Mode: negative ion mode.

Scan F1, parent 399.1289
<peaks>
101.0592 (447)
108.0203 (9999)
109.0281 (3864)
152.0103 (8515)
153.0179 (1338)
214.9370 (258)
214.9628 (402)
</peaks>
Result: Ion formula probably C18H23O10-.

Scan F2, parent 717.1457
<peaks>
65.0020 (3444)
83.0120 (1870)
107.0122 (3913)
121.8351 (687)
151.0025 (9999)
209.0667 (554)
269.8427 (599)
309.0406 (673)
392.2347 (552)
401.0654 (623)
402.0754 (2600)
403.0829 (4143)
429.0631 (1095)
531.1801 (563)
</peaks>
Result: Ion C36H29O16-, likely [M-H]- of C36H30O16; structure open.

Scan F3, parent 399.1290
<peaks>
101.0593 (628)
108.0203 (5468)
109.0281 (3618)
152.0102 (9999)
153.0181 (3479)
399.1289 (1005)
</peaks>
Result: Ion formula probably C18H23O10-.

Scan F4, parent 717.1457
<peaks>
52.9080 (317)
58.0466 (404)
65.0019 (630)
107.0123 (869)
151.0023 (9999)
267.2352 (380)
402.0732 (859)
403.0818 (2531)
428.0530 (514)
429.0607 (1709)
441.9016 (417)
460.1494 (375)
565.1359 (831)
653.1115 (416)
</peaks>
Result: Ion formula C36H29O16-; adduct and structure open.

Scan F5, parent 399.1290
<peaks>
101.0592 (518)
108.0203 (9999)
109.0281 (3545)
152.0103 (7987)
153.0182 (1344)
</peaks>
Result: Ion formula probably C18H23O10-.

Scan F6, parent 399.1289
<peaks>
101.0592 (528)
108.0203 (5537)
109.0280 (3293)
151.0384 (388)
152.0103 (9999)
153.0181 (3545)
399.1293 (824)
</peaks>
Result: Ion formula probably C18H23O10-.

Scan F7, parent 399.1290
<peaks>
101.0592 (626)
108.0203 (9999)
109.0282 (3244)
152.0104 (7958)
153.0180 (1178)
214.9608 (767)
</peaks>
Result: Ion formula probably C18H23O10-.

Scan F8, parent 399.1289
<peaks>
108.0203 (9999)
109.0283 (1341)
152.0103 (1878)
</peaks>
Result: Ion formula probably C18H23O10-.

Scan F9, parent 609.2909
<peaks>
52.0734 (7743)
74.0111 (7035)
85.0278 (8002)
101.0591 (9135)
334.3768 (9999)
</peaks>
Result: Ion formula C31H45O12-; adduct and structure open. A better scan would help confirm this. Much of the strong signal is not assigned to this ion.

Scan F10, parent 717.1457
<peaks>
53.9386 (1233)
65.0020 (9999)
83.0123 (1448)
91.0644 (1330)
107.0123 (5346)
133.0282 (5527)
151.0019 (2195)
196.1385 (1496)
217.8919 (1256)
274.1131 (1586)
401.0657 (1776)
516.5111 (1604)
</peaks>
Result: Ion C36H29O16-, likely [M-H]- of C36H30O16; structure open. Much of the strong signal is not assigned to this ion.

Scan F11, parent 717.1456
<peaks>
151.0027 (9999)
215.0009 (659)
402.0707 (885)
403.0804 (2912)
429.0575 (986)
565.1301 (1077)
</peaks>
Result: Ion formula C36H29O16-; adduct and structure open.

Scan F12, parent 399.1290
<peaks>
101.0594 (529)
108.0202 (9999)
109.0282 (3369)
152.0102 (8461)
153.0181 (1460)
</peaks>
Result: Ion formula probably C18H23O10-.

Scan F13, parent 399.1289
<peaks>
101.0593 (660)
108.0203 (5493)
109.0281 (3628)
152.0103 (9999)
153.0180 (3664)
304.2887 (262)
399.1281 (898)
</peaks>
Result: Ion formula probably C18H23O10-.

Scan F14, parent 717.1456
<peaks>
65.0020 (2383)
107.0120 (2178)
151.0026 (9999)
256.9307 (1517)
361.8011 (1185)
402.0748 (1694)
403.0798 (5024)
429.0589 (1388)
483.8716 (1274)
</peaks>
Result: Ion C36H29O16-, likely [M-H]- of C36H30O16; structure open.

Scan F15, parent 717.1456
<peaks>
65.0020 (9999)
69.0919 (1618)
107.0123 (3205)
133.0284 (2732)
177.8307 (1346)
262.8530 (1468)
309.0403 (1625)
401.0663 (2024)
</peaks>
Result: Ion C36H29O16-, likely [M-H]- of C36H30O16; structure open.

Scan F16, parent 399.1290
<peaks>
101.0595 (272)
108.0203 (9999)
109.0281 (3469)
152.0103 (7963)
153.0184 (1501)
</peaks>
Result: Ion formula probably C18H23O10-.

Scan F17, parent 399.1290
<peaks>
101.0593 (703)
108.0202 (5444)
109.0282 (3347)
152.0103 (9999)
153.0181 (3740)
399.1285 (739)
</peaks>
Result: Ion formula probably C18H23O10-.

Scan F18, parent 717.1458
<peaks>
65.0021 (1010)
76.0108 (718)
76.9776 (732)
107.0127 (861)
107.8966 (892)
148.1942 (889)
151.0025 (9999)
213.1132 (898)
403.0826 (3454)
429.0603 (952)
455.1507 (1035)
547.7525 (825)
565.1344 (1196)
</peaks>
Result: Ion formula C36H29O16-; adduct and structure open.

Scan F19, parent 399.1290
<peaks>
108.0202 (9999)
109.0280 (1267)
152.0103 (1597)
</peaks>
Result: Ion formula probably C18H23O10-.

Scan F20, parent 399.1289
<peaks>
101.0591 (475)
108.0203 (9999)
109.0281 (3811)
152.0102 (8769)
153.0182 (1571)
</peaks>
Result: Ion formula probably C18H23O10-.

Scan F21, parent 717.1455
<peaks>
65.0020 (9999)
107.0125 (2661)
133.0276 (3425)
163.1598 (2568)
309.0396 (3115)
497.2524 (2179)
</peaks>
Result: Ion C36H29O16-, likely [M-H]- of C36H30O16; structure open.

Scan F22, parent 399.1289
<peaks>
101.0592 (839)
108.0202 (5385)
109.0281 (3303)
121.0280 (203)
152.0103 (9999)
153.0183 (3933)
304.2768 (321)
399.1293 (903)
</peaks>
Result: Ion formula probably C18H23O10-.

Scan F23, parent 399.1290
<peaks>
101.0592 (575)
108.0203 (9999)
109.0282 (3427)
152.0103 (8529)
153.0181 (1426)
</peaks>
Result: Ion formula probably C18H23O10-.

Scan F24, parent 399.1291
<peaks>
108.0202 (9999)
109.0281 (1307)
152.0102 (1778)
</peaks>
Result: Ion formula probably C18H23O10-.

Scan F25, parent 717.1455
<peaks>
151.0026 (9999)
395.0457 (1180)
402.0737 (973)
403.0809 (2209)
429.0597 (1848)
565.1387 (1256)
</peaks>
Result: Ion formula C36H29O16-; adduct and structure open.

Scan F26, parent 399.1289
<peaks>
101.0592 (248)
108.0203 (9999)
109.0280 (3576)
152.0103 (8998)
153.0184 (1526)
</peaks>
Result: Ion formula probably C18H23O10-.

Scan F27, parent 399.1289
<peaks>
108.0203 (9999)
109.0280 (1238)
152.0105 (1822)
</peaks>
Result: Ion formula probably C18H23O10-.

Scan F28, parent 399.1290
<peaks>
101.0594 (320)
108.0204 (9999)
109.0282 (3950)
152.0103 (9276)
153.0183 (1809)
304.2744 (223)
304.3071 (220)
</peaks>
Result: Ion formula probably C18H23O10-.

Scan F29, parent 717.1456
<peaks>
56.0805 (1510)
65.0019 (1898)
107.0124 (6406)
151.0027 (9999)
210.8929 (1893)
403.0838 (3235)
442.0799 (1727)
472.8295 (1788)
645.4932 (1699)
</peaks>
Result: Ion C36H29O16-, likely [M-H]- of C36H30O16; structure open.
